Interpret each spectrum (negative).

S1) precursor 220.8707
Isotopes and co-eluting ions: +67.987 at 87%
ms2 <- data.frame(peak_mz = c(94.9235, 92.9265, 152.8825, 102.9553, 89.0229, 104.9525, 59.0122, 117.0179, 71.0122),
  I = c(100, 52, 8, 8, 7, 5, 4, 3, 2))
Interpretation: Reads as inorganic or metal-containing ion. Estimated probability 0.80. RT = 0.9 min Collision energy 21.5.

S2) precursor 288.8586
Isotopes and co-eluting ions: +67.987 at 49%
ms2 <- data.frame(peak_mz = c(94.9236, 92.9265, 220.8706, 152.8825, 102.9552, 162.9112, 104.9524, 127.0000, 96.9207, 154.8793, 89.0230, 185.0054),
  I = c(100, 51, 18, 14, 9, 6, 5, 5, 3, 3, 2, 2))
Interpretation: Reads as inorganic or metal-containing ion. Estimated probability 0.80. RT = 0.9 min Collision energy 21.5.

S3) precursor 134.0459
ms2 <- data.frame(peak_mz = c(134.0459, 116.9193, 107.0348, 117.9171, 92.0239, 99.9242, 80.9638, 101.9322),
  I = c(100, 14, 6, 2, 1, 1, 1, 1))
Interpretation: Ion formula probably C4H8NO4-. A better scan would help confirm this. RT = 0.9 min Collision energy 21.5.

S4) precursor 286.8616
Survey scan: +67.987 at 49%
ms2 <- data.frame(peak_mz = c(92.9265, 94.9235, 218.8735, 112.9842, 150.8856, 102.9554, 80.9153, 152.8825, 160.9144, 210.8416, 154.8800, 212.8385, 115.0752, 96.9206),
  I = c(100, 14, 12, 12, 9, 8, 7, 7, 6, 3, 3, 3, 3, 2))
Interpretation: Reads as inorganic or metal-containing ion. Estimated probability 0.80. RT = 0.9 min Collision energy 21.5.

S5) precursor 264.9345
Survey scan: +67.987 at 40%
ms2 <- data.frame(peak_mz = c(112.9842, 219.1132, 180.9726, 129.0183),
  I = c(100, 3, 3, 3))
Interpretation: Reads as salt cluster ion (C4H4O8Na2K-). Estimated probability 0.96. RT = 0.9 min Collision energy 21.5.

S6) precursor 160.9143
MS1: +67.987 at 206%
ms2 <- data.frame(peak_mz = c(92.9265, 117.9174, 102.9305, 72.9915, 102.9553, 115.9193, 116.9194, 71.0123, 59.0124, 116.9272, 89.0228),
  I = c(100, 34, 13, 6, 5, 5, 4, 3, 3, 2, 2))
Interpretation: Reads as inorganic or metal-containing ion. Estimated probability 0.80. RT = 0.9 min Collision energy 21.5.

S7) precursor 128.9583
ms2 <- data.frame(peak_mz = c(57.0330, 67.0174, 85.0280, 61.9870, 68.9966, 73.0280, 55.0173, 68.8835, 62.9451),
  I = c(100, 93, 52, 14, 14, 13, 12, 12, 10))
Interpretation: Reads as inorganic or metal-containing ion. A better scan would help confirm this. Estimated probability 0.78. The spectrum may be mixed. RT = 0.9 min Collision energy 21.5.

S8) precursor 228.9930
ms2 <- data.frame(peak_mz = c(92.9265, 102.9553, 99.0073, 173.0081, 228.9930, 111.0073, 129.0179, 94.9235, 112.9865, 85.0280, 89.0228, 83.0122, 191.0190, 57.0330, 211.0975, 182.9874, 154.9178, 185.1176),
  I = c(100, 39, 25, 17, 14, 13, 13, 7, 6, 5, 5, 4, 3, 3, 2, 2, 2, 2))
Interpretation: Reads as inorganic or metal-containing ion. A better scan would help confirm this. Estimated probability 0.78. The spectrum may be mixed. RT = 0.9 min Collision energy 21.5.

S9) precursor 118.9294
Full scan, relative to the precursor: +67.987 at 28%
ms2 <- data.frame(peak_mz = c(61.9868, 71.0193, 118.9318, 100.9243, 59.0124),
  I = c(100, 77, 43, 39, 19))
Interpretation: Reads as inorganic or metal-containing ion. Estimated probability 0.80. RT = 0.9 min Collision energy 21.5.

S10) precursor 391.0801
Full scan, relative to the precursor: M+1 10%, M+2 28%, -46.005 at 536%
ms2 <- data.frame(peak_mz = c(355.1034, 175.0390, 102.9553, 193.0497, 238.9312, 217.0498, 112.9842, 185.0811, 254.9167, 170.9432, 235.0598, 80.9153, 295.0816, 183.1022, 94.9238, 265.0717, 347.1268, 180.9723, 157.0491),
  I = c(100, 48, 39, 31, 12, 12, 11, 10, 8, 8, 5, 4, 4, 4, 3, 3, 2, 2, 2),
  ion = c("C16H19O9- (HCl lost)", "C10H7O3-", NA, "C10H9O4- (C6H11ClO5 lost)", NA, NA, NA, "C9H13O4-", NA, NA, NA, NA, NA, NA, NA, NA, NA, NA, NA))
Interpretation: Ion formula probably C16H20ClO9-. Another ion of the same compound would help confirm this. Estimated probability 0.88. RT = 0.9 min Collision energy 21.5.

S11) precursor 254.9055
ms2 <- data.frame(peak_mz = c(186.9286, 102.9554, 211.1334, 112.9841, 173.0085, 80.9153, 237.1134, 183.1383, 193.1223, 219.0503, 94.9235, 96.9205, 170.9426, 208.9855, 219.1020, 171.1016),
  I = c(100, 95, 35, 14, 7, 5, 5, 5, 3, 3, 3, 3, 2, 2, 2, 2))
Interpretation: Reads as inorganic or metal-containing ion. Estimated probability 0.80. The spectrum may be mixed. RT = 1.0 min Collision energy 21.5.

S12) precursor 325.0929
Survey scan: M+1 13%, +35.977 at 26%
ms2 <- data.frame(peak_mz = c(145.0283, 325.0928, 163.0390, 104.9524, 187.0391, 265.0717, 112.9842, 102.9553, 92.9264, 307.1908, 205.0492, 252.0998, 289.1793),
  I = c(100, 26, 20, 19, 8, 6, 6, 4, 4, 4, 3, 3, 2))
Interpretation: The ion is C15H17O8-. RT = 1.0 min Collision energy 21.5.

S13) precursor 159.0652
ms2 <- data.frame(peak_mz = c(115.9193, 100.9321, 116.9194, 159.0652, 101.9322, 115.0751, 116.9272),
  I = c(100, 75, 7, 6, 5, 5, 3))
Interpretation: Reads as inorganic or metal-containing ion. Estimated probability 0.80. The spectrum may be mixed. RT = 1.0 min Collision energy 21.5.

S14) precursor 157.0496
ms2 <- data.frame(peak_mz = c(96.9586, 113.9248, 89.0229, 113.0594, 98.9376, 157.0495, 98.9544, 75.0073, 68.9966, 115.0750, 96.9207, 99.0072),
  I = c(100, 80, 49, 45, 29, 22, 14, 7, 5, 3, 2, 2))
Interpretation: Reads as inorganic or metal-containing ion. A better scan would help confirm this. Estimated probability 0.78. The spectrum may be mixed. RT = 1.0 min Collision energy 21.5.

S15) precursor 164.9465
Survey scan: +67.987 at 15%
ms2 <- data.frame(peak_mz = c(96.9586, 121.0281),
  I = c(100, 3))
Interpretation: Reads as inorganic or metal-containing ion. Estimated probability 0.80. RT = 1.0 min Collision energy 21.5.

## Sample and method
Organism or sample type: Solanum lycopersicum
Mass spectrometer: Thermo Q Exactive Plus Orbitrap
Sample: treatment: hypoxia (48 h waterlogging); method: C30 reversed phase, negative mode; extract: isopropanol/chloroform/methanol lipid extraction; strain: Moneymaker; material: roots; chromatography: Reversed phase; Thermo Accucore C30 (150 x 2.1mm,2.6um)
Study: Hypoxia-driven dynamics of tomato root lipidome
